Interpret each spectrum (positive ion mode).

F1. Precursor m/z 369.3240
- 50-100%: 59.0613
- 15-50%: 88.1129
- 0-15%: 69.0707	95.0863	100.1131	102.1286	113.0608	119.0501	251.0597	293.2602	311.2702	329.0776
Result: Low-mass fragments fit 88.1129 C5H14N+, 59.0613 C2H7N2+. Ranked ion formulas (unconfirmed): C25H41N2+, score 0.31. Retention time: 118 s.

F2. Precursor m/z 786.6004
- 50-100%: 89.0606	227.2008 [C14H27O2+]
- 15-50%: 133.0863	184.0741	228.2046
- 0-15%: 59.0614	73.0294 [C3H5O2+]	87.0449 [C4H7O2+]	90.0641	91.9318	177.1128	242.2757	459.3391	777.5087
Result: Tentative composition C44H85NO8P+. Likely class: Glycerophospholipids. A better scan would help confirm this. (p = 0.87). Retention time: 137 s.

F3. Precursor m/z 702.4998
- 50-100%: 227.2009 [C14H27O2+]
- 15-50%: 59.0614	88.1129	89.0604 [C4H9O2+]
- 0-15%: 71.0863	86.0972	104.1075	133.0863 [C6H13O3+]	177.1130	184.0731	227.2239	228.2043	685.4734	702.4973 [precursor]
Result: [M+NH4]+ of C34H68O13; probably CCCCCCCCCCCC(=O)OCCOCCOCCOCCOCCOCCOCCOCCOCCOCCOCCO or a near isomer. Likely class: Fatty Acyls. (p = 0.72). Retention time: 180 s.
Chance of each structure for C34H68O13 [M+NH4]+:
CCCCCCCCCCCC(=O)OCCOCCOCCOCCOCCOCCOCCOCCOCCOCCOCCO (72%)
other (28%)

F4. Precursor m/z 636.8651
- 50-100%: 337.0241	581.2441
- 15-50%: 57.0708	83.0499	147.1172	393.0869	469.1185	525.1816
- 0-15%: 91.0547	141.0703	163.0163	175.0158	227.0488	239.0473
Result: Low-mass fragments fit 147.1172 C11H15+, 91.0547 C7H7+, 57.0708 C4H9+. Retention time: 248 s.

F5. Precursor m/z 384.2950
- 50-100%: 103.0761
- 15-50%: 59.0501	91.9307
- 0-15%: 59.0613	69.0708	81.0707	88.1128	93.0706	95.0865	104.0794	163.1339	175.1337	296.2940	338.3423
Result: Low-mass fragments fit 95.0865 C7H11+, 88.1128 C5H14N+, 81.0707 C6H9+, 69.0708 C5H9+, 59.0613 C2H7N2+, 59.0501 C3H7O+. Retention time: 267 s.

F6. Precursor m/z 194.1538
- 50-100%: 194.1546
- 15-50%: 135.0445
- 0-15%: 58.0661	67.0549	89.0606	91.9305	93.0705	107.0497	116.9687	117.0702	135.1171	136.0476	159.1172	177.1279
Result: C12H20NO+; most likely C12H19NO as [M+H]+. No structure assigned. Retention time: 295 s.

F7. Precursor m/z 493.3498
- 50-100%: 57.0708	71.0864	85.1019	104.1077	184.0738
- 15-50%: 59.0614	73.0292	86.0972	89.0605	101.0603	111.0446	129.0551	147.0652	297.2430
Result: Low-mass fragments fit 104.1077 C5H14NO+, 89.0605 C4H9O2+, 86.0972 C5H12N+, 85.1019 C6H13+, 73.0292 C3H5O2+, 71.0864 C5H11+, 59.0614 C2H7N2+, 57.0708 C4H9+. Often a marker: 104.1077 (choline), 89.0605 (polyethylene glycol unit); isomers are possible. Retention time: 374 s.

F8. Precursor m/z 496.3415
- 50-100%: 57.0708 [C4H9+]	71.0864 [C5H11+]	85.1019 [C6H13+]	480.3615
- 15-50%: 59.0612	91.9307	101.0603 [C5H9O2+]	111.0447 [C6H7O2+]	129.0550 [C6H9O3+]	147.0655 [C6H11O4+]	297.2419
- 0-15%: 87.0449 [C4H7O2+]	99.1173 [C7H15+]	166.0867 [C9H12NO2+]
Result: The ion is C24H51NO7P+. Likely class: Glycerophospholipids. A better scan would help confirm this. (p = 0.93). Retention time: 414 s.

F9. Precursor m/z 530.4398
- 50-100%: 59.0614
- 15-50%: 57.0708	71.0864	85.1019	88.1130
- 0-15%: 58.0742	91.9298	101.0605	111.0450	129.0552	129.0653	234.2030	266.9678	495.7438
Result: Low-mass fragments fit 88.1130 C5H14N+, 85.1019 C6H13+, 71.0864 C5H11+, 59.0614 C2H7N2+, 57.0708 C4H9+. Retention time: 637 s.

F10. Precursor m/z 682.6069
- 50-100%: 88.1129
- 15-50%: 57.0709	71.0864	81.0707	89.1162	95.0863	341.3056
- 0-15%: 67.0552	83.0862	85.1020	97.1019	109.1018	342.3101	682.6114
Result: Tentative composition C42H81O6+. The selected precursor is its M+1 isotope peak. (p = 0.59). Retention time: 864 s.

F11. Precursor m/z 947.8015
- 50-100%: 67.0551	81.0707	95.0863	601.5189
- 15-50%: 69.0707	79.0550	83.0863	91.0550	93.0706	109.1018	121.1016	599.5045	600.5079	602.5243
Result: Low-mass fragments fit 121.1016 C9H13+, 109.1018 C8H13+, 95.0863 C7H11+, 93.0706 C7H9+, 91.0550 C7H7+, 83.0863 C6H11+, 81.0707 C6H9+, 79.0550 C6H7+, 69.0707 C5H9+, 67.0551 C5H7+. Often a marker: 91.0550 (benzyl or tropylium); isomers are possible. Retention time: 955 s.

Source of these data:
Species: Homo sapiens
Instrument: Q-Exactive
Preparation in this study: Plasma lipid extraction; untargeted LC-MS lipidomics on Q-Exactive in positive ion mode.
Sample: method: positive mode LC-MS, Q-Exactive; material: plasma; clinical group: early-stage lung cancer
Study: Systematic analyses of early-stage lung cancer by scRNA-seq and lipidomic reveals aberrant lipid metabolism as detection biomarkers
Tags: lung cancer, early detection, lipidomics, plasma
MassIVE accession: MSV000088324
